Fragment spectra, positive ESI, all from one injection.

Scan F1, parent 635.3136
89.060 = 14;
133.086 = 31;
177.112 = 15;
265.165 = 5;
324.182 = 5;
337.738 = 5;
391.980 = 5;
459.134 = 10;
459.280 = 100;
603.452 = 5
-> Best ion formula, uncertain: C26H51O17+. This ion alone may not settle the call. Energy setting: 15.
Peak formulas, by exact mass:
  89.060 C4H9O2+
  133.086 C6H13O3+
  177.112 C8H17O4+
  265.165 C12H25O6+
  459.280 C20H43O11+ (loss of C6H8O6)

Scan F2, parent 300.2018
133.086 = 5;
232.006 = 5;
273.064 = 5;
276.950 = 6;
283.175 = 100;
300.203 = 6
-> Best ion formula, uncertain: C12H30NO7+. Energy setting: 10.
Structure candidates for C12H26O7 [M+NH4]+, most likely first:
  Hexaethylene glycol, OCCOCCOCCOCCOCCOCCO (0.30)
  none of these (0.70)
Peak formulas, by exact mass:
  133.086 C6H13O3+ (loss of C6H17NO4)
  283.175 C12H27O7+ (loss of NH3)
  300.203 C12H30NO7+ (precursor)

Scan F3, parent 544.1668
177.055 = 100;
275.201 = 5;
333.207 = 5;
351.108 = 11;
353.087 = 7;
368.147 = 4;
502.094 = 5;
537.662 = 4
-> Best ion formula, uncertain: C23H30NO14+. Energy setting: 20.
Peak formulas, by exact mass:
  177.055 C10H9O3+
  275.201 C18H27O2+
  351.108 C17H19O8+ (loss of C6H11NO6)
  353.087 C16H17O9+ (loss of C7H13NO5)

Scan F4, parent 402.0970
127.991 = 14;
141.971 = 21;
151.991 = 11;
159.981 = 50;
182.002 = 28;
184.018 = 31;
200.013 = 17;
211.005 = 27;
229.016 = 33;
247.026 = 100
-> Candidate ion formulas, none certain: C15H20N3O8S+ (91% of fragment height). The first would be C15H19N3O8S as [M+H]+. Under C15H20N3O8S+: fragments: 200.013 C6H6N3O3S+, 184.018 C6H6N3O2S+, 182.002 C6H4N3O2S+, 159.981 C3H2N3O3S+, 141.971 C3N3O2S+, 127.991 C3H2N3OS+. Energy setting: 50.

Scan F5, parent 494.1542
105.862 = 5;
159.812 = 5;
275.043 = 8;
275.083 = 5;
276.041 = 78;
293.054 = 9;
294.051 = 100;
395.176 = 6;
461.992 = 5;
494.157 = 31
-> Candidate ion formulas, none certain: C23H25N3NaO8+ (51% of fragment height). Energy setting: 20.

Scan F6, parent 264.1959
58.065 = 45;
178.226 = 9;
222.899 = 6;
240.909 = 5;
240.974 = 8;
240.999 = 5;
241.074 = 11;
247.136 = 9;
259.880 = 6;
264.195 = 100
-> C16H26NO2+; most likely C16H25NO2 as [M+H]+. No structure assigned. Energy setting: 10.

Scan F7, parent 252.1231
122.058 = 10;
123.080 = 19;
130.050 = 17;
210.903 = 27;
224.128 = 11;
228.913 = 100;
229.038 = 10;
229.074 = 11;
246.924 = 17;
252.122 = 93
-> Precursor loses CO to 224.128, C5H7NO3 to 123.080. Low-mass fragments fit 130.050 C5H8NO3+, 123.080 C8H11O+. Energy setting: 10.

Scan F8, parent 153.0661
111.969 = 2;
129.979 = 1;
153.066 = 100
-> Best ion formula, uncertain: C7H9N2O2+. Energy setting: 10.

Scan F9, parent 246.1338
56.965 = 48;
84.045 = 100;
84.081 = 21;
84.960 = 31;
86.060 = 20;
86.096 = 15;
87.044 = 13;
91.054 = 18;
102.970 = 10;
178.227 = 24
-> C11H20NO5+; most likely C11H19NO5 as [M+H]+. No structure assigned. Class: Carboxylic acids and derivatives. Energy setting: 60.
Peak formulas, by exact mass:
  84.045 C4H6NO+ (loss of C7H14O4)
  84.081 C5H10N+ (loss of C6H10O5)
  86.060 C4H8NO+ (loss of C7H12O4)
  86.096 C5H12N+ (loss of C6H8O5)
  87.044 C4H7O2+ (loss of C7H13NO3)
  91.054 C7H7+ (loss of C4H13NO5)

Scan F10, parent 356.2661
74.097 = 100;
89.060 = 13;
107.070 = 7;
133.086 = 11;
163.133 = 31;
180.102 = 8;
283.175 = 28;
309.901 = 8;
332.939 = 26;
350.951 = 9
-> Best ion formula, uncertain: C16H38NO7+. Energy setting: 20.
Peak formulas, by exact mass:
  89.060 C4H9O2+
  107.070 C4H11O3+
  133.086 C6H13O3+
  163.133 C8H19O3+ (loss of C8H19NO4)
  180.102 C10H14NO2+ (loss of C6H24O5)
  283.175 C12H27O7+ (loss of C4H11N)

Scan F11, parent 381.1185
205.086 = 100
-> C18H21O9+; most likely C18H20O9 as [M+H]+. No structure assigned. This scan alone may not settle the call. Energy setting: 30.
Peak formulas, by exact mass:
  205.086 C12H13O3+ (loss of C6H8O6)

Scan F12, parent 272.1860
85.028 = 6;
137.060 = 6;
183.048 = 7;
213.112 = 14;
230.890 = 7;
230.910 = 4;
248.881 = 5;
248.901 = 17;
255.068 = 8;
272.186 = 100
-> Best ion formula, uncertain: C14H26NO4+. This spectrum alone may not be enough to confirm it. Energy setting: 15.

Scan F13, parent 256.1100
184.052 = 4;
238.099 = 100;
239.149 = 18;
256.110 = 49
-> [M+H]+ of C13H18ClNO2; best candidate, uncertain: hydroxybupropion, CC(NC(C)(C)CO)C(=O)c1cccc(Cl)c1. Energy setting: 10.
Structure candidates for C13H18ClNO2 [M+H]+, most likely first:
  hydroxybupropion, CC(NC(C)(C)CO)C(=O)c1cccc(Cl)c1 (0.56)
  Radafaxine, CC1NC(C)(C)COC1(O)c1cccc(Cl)c1 (0.28)
  none of these (0.16)
Peak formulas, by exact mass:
  184.052 C9H11ClNO+ (loss of C4H8O)
  238.099 C13H17ClNO+ (loss of H2O)
  256.110 C13H19ClNO2+ (precursor)

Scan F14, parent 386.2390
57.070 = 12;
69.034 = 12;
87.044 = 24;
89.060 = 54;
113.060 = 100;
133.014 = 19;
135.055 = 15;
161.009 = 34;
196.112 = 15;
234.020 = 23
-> Low-mass fragments fit 135.055 C7H7N2O+, 113.060 C6H9O2+, 89.060 C4H9O2+, 87.044 C4H7O2+, 69.034 C4H5O+, 57.070 C4H9+. Possible markers: 89.060 (polyethylene glycol unit). Energy setting: 50.

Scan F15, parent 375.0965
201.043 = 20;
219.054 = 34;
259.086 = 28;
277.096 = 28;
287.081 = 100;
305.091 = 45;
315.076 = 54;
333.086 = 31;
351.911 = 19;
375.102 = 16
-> Precursor loses C2H2O to 333.086, C2H4O2 to 315.076. Energy setting: 20.

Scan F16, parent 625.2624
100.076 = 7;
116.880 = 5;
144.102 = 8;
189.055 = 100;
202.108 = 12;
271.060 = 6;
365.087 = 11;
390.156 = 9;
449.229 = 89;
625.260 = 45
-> Precursor loses C6H8O6 to 449.229. Low-mass fragments fit 144.102 C7H14NO2+, 100.076 C5H10NO+. Energy setting: 25.

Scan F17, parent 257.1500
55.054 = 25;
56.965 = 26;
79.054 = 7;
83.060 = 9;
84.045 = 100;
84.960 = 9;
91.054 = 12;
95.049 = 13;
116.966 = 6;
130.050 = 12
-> C12H21N2O4+; most likely C12H20N2O4 as [M+H]+. No structure assigned. Class: Carboxylic acids and derivatives. Energy setting: 60.
Peak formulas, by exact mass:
  55.054 C4H7+
  79.054 C6H7+ (loss of C6H14N2O4)
  83.060 C4H7N2+ (loss of C8H14O4)
  84.045 C4H6NO+ (loss of C8H15NO3)
  91.054 C7H7+ (loss of C5H14N2O4)
  95.049 C6H7O+ (loss of C6H14N2O3)
  130.050 C5H8NO3+ (loss of C7H13NO)

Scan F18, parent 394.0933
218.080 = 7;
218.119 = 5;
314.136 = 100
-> C16H21NNaO7S+; most likely C16H21NO7S as [M+Na]+. No structure assigned. This ion alone may not settle the call. Energy setting: 20.
Peak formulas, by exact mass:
  314.136 C16H21NNaO4+ (loss of SO3)

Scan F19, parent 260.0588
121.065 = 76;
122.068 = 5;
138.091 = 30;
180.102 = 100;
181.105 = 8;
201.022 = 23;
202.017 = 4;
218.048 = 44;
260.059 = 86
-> Likely [4-(2-acetamidoethyl)phenyl] hydrogen sulfate, CC(=O)NCCc1ccc(OS(=O)(=O)O)cc1 (C10H13NO5S, [M+H]+). Class: Organic sulfuric acids and derivatives. Energy setting: 20.
Structure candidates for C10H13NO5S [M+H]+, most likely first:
  [4-(2-acetamidoethyl)phenyl] hydrogen sulfate, CC(=O)NCCc1ccc(OS(=O)(=O)O)cc1 (0.74)
  none of these (0.26)
Peak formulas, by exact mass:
  121.065 C8H9O+ (loss of C2H5NO4S)
  138.091 C8H12NO+ (loss of C2H2O4S)
  180.102 C10H14NO2+ (loss of SO3)
  201.022 C8H9O4S+ (loss of C2H5NO)
  202.017 C7H8NO4S+ (loss of C3H6O)
  218.048 C8H12NO4S+ (loss of C2H2O)
  260.059 C10H14NO5S+ (precursor)

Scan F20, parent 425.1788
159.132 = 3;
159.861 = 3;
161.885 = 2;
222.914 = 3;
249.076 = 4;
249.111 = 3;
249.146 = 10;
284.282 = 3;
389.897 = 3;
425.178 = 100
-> The ion is C19H30NaO9+. This scan alone may not settle the call. Energy setting: 10.

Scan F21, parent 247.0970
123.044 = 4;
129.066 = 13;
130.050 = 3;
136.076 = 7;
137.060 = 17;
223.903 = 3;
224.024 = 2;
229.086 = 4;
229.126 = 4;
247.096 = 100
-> C14H15O4+; most likely C14H14O4 as [M+H]+. No structure assigned. Energy setting: 10.

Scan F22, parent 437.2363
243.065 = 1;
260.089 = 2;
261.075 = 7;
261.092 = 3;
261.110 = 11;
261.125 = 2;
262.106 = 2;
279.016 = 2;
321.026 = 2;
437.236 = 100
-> The ion is C18H38NaO10+. This ion alone may not settle the call. Energy setting: 15.

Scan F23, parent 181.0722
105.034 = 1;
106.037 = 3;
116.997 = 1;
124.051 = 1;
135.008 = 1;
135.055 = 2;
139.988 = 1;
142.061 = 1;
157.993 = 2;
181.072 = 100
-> C7H9N4O2+; most likely C7H8N4O2 as [M+H]+. No structure assigned. Energy setting: 15.

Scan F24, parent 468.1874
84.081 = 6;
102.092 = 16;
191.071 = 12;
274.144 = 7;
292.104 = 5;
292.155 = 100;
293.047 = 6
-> Best ion formula, uncertain: C22H30NO10+. Energy setting: 30.
Peak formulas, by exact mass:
  84.081 C5H10N+
  102.092 C5H12NO+
  191.071 C11H11O3+
  274.144 C16H20NO3+ (loss of C6H10O7)
  292.155 C16H22NO4+ (loss of C6H8O6)

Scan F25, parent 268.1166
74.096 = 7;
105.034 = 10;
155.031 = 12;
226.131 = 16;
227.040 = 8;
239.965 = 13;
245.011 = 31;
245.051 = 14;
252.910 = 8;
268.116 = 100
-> Best ion formula, uncertain: C11H19NNaO5+. This ion alone may not settle the call. Energy setting: 20.

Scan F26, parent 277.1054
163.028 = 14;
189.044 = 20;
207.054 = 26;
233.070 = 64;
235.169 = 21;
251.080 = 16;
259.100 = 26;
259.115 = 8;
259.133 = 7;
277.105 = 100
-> Best ion formula, uncertain: C10H22KO6+. This ion alone may not settle the call. Energy setting: 20.

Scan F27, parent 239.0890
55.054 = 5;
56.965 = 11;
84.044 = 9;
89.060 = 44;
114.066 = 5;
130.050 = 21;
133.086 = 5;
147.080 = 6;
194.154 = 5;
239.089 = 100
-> Best ion formula, uncertain: C10H16NaO5+. This spectrum alone may not be enough to confirm it. Energy setting: 30.
Peak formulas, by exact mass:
  55.054 C4H7+ (loss of C6H9NaO5)
  89.060 C4H9O2+ (loss of C6H7NaO3)
  133.086 C6H13O3+ (loss of C4H3NaO2)
  147.080 C10H11O+ (loss of H5NaO4)
  239.089 C10H16NaO5+ (precursor)

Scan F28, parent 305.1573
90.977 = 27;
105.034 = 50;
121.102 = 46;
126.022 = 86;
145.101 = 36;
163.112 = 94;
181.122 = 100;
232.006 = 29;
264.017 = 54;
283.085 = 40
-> Likely Hexaethylene glycol, OCCOCCOCCOCCOCCOCCO (C12H26O7, [M+Na]+). Class: Organooxygen compounds. This ion alone may not settle the call. Energy setting: 20.
Peak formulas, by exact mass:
  105.034 C7H5O+
  121.102 C9H13+ (loss of C3H13NaO7)
  145.101 C11H13+ (loss of CH13NaO7)
  163.112 C11H15O+ (loss of CH11NaO6)
  181.122 C11H17O2+ (loss of CH9NaO5)

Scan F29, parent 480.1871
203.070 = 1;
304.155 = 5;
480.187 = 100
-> Best ion formula, uncertain: C23H30NO10+. Energy setting: 10.
Peak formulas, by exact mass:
  203.070 C12H11O3+
  304.155 C17H22NO4+ (loss of C6H8O6)
  480.187 C23H30NO10+ (precursor)

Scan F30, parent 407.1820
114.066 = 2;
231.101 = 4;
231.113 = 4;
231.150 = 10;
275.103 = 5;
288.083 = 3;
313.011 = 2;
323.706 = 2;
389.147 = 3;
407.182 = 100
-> Candidate ion formulas, none certain: C20H27N2O7+ (47% of fragment height). Precursor loses C6H8O6 to 231.150. Low-mass fragments fit 114.066 C4H8N3O+. Energy setting: 10.

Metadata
Organism listed for the study: Homo sapiens
Project: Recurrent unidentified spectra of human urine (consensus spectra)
